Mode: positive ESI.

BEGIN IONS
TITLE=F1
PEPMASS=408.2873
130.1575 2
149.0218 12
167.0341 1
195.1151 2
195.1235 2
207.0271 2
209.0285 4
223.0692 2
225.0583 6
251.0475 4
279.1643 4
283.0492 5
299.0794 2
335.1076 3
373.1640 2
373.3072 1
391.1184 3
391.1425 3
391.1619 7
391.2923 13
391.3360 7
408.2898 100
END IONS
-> Ion formula C22H43KNO3+; adduct and structure open. This ion alone may not settle the call. It comes off at 81 s.

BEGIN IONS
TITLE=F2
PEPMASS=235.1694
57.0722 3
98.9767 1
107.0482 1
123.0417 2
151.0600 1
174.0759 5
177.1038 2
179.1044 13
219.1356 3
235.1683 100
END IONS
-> Ion C15H23O2+, likely [M+H]+ of C15H22O2; structure open. It comes off at 83 s.

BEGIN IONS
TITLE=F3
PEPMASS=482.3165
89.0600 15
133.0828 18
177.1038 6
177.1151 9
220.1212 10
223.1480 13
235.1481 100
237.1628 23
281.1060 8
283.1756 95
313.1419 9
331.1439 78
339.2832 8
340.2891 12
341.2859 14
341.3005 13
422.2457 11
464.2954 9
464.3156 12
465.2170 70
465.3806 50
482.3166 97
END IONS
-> By mass alone: 89.0600 C4H9O2+. No confident formula. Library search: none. It comes off at 114 s.

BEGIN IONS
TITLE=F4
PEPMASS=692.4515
184.0736 15 C5H15NO4P+
279.1564 1
397.2018 2
675.3541 1
690.2747 1
692.4538 100 precursor
END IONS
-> Tentative composition C35H67NO10P+. It comes off at 82 s.

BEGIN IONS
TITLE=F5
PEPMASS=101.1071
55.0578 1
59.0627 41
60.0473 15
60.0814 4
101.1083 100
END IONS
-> Ion C5H13N2+, likely [M+H]+ of C5H12N2; structure open. It comes off at 178 s.

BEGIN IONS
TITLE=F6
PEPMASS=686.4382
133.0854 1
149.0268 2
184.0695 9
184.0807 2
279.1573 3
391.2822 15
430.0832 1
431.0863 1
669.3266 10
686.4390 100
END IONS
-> Tentative composition C36H65NO9P+. It comes off at 139 s.

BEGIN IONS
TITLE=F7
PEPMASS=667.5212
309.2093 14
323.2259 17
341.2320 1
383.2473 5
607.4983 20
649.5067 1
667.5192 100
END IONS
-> Precursor loses C2H4O2 to 607.4983. Ranked ion formulas (unconfirmed): C36H77O6P2+ (score 0.21, explains 100%). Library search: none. It comes off at 194 s.

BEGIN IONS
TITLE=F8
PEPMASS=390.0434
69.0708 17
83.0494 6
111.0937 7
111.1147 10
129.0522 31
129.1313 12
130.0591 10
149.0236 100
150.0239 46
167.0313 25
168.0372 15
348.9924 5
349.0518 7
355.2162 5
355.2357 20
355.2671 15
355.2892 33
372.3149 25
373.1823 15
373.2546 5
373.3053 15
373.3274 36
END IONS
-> By mass alone: 83.0494 C5H7O+, 69.0708 C5H9+. No confident formula. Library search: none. It comes off at 216 s.

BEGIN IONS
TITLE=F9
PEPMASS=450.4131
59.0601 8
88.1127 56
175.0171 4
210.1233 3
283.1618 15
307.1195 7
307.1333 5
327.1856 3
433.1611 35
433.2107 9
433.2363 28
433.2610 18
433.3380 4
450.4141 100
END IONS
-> By mass alone: 88.1127 C5H14N+, 59.0601 C2H7N2+. No confident formula. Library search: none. It comes off at 107 s.

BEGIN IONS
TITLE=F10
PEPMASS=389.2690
59.0681 5
69.0718 4
71.0854 5 C5H11+
111.1148 5
129.0603 3
133.0813 5
149.0234 70 C8H5O3+
167.0328 27
254.2866 3
268.9657 4
279.1567 23
348.2480 2
372.3143 5
389.2669 100 precursor
END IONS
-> Tentative composition C24H37O4+. This ion alone may not settle the call. It comes off at 132 s.

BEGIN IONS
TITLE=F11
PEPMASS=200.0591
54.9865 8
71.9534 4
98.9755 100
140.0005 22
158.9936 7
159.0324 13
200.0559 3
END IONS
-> Probably not a sample metabolite as such: calcium adduct ion, CaC7H14NO3+. It comes off at 96 s.

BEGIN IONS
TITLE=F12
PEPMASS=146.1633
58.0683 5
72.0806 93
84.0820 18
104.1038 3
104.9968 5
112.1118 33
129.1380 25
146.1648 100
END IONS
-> Precursor loses NH3 to 129.1380. By mass alone: 129.1380 C7H17N2+, 72.0806 C4H10N+. No confident formula. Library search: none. It comes off at 180 s.

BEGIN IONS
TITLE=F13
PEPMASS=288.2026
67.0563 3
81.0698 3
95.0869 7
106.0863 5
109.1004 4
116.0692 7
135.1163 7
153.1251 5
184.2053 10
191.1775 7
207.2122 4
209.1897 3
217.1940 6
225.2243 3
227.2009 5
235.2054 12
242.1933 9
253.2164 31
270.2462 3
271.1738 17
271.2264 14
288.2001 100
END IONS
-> By mass alone: 135.1163 C10H15+, 109.1004 C8H13+, 81.0698 C6H9+. No confident formula. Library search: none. It comes off at 50 s.

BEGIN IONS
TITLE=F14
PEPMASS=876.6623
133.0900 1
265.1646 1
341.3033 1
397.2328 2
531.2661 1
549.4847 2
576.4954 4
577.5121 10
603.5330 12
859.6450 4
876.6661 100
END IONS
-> Tentative composition C44H94NO15+. The call may need more than this one scan. It comes off at 185 s.

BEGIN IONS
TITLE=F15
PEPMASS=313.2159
91.0549 67 C7H7+
117.0709 5
142.1560 11
149.0222 100
169.1012 32 C13H13+
170.1173 6
172.1705 16
196.1250 5
205.0856 21
211.1488 60 C16H19+
225.1587 25
225.1742 8
239.0756 3
267.2105 100 C20H27+ (loss of CH2O2)
268.2635 5
295.2068 8 C21H27O+ (loss of H2O)
296.2428 9
313.2143 79 precursor
END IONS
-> Ion C21H29O2+, likely [M+H]+ of C21H28O2; structure open. It comes off at 86 s.

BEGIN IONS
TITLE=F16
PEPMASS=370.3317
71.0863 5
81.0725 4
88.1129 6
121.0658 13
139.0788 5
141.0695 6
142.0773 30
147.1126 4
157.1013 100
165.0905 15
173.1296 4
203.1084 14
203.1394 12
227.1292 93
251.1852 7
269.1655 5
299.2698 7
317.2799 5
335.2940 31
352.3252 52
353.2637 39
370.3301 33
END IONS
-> Ion formula C22H44NO3+; adduct and structure open. This scan alone may not settle the call. It comes off at 91 s.

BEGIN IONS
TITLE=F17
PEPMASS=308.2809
57.0713 4
71.0864 4
85.1027 5
89.0599 19
133.0850 8
151.0956 76 C6H15O4+
291.2527 100 C16H35O4+ (loss of NH3)
308.2813 34 precursor
END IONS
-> Tentative composition C16H38NO4+. It comes off at 73 s.
Structure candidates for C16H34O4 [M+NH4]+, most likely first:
  2-[2-(2-decoxyethoxy)ethoxy]ethanol, CCCCCCCCCCOCCOCCOCCO (20%)
  2-[2-[2-(3-methylnonoxy)ethoxy]ethoxy]ethanol, CCCCCCC(C)CCOCCOCCOCCO (4%)
  2-[2-[2-(8-methylnonoxy)ethoxy]ethoxy]ethanol, CC(C)CCCCCCCOCCOCCOCCO (4%)
  2-[2-[2-(2-methylnonoxy)ethoxy]ethoxy]ethanol, CCCCCCCC(C)COCCOCCOCCO (3%)
  none of these (69%)

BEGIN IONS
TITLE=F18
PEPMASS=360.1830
105.0333 20 C7H5O+
163.0748 100 C10H11O2+
343.1546 26 C20H23O5+ (loss of NH3)
360.1779 9 precursor
END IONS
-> [M+NH4]+ of C20H22O5; a weak lead is Di(propylene glycol) dibenzoate, CC(COCC(C)OC(=O)c1ccccc1)OC(=O)c1ccccc1 or something close to it. It comes off at 61 s.
Structure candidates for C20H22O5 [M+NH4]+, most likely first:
  Di(propylene glycol) dibenzoate, CC(COCC(C)OC(=O)c1ccccc1)OC(=O)c1ccccc1 (40%)
  3-(3-benzoyloxypropoxy)propyl benzoate, O=C(OCCCOCCCOC(=O)c1ccccc1)c1ccccc1 (8%)
  2-(2-benzoyloxypropoxy)propyl benzoate, CC(COC(=O)c1ccccc1)OCC(C)OC(=O)c1ccccc1 (4%)
  2-(1-benzoyloxypropan-2-yloxy)propyl benzoate, CC(COC(=O)c1ccccc1)OC(C)COC(=O)c1ccccc1 (3%)
  none of these (45%)

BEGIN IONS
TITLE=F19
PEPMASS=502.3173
133.1013 28 C10H13+
149.0966 9 C10H13O+
153.0903 5 C9H13O2+
171.1021 7 C9H15O3+
189.1107 11
337.2001 16 C19H29O5+
459.2540 12
485.2913 100 C29H41O6+ (loss of NH3)
502.3143 62 precursor
END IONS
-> Tentatively CCCc1ccc(C2OC(C(O)CO)C3OC(c4ccc(CCC)cc4)OC(CCC)C3O2)cc1 (C29H40O6, [M+NH4]+). It comes off at 117 s.
Structure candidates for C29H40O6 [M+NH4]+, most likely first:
  CCCc1ccc(C2OC(C(O)CO)C3OC(c4ccc(CCC)cc4)OC(CCC)C3O2)cc1 (60%)
  none of these (40%)

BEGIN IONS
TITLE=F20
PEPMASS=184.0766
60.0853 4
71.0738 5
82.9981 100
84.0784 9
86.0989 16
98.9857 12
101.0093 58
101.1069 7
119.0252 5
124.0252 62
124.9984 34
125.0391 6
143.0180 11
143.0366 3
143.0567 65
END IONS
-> Precursor loses H3PO4 to 86.0989. No confident formula. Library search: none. It comes off at 78 s.

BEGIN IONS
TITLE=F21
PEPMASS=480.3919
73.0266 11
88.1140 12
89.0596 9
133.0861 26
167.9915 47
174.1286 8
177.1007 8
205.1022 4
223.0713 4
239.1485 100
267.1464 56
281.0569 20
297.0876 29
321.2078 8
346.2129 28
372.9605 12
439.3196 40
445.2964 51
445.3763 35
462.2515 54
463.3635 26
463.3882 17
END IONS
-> By mass alone: 174.1286 C12H16N+, 133.0861 C6H13O3+, 89.0596 C4H9O2+. Often a marker: 133.0861 (polyethylene glycol unit); isomers are possible. No confident formula. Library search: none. It comes off at 168 s.

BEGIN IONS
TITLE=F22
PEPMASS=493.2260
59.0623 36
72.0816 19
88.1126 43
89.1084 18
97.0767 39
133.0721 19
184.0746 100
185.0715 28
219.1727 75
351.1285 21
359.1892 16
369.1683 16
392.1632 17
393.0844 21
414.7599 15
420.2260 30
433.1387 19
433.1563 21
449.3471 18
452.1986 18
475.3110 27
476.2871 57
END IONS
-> By mass alone: 97.0767 C5H9N2+, 88.1126 C5H14N+, 72.0816 C4H10N+. No confident formula. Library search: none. It comes off at 56 s.

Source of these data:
Organism or sample type: Homo sapiens
Sample: genotype: empty vector; strain: HuH-7_Lok; treatment: BSA-oleic acid; time: 24 hours; method: positive mode QTOF; material: cells; dose: 200 uM; medium: delipidated serum DMEM
Project: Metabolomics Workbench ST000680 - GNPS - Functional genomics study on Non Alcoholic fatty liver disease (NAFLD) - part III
Tags: Metabolomics Workbench, ST000680, MS analysis
